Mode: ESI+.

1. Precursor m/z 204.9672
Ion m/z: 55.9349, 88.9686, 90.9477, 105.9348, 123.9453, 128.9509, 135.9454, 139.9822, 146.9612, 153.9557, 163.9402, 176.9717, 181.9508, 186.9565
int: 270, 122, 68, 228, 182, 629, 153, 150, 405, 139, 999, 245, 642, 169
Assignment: Reads as inorganic or metal-containing ion. Confidence 0.80. tR 8 s.

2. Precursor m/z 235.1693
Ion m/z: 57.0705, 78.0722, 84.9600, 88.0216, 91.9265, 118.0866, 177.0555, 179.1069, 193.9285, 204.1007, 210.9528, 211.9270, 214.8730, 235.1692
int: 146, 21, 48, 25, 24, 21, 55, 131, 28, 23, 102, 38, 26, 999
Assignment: Mass differences fit C4H8 to 179.1069. [M+H]+ of C15H22O2; a weak lead is 3,5-Ditert-butyl-4-hydroxybenzaldehyde, CC(C)(C)c1cc(C=O)cc(C(C)(C)C)c1O or something close to it. tR 25 s.

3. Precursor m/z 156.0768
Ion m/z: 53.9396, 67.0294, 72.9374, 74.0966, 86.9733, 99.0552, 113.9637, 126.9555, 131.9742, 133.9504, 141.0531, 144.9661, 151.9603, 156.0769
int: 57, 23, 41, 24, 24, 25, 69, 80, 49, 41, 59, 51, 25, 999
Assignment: Tentative composition C6H10N3O2+. A better scan would help confirm this. tR 49 s.

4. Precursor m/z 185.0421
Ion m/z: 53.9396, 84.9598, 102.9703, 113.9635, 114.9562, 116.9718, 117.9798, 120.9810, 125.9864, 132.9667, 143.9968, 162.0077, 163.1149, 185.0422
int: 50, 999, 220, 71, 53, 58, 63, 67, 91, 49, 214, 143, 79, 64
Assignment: Ion formula C6H10NaO5+; adduct and structure open. Another ion of the same compound would help confirm this. Much of the strong signal is not assigned to this ion. tR 73 s.

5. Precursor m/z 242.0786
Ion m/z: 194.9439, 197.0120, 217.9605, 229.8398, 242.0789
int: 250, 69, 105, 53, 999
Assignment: Tentative composition C12H13NNaO3+. Another ion of the same compound would help confirm this. tR 82 s.

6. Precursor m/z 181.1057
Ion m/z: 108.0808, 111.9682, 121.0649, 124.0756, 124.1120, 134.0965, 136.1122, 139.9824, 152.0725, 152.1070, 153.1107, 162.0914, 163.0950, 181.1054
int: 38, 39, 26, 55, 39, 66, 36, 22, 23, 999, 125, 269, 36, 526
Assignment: Ion formula C10H14NO2+; adduct and structure open. The selected precursor is its M+1 isotope peak. Confidence 0.92. tR 107 s.

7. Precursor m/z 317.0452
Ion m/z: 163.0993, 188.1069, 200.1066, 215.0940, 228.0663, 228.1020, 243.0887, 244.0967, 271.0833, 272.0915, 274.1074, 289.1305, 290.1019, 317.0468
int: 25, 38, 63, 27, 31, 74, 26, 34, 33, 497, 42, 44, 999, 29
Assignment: Reads as metal adduct ion. Confidence 0.54. tR 125 s.

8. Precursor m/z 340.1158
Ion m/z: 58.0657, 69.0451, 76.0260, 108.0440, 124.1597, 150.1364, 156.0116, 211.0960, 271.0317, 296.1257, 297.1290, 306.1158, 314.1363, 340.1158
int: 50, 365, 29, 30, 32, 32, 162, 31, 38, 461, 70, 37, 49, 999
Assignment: Mass differences fit CO2 to 296.1257. Tentative composition C17H19NNaO5+. Another ion of the same compound would help confirm this. tR 127 s.

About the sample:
Species: Mus musculus
Instrument: Q Exactive
Study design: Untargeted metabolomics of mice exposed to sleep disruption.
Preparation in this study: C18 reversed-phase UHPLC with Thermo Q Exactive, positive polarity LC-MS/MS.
Run type: standard
Strain: C57BL/6N
Material: standard mix
Method: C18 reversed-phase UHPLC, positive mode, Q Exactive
Data set: ONR MouseStudy
Keywords: Sleep disruption
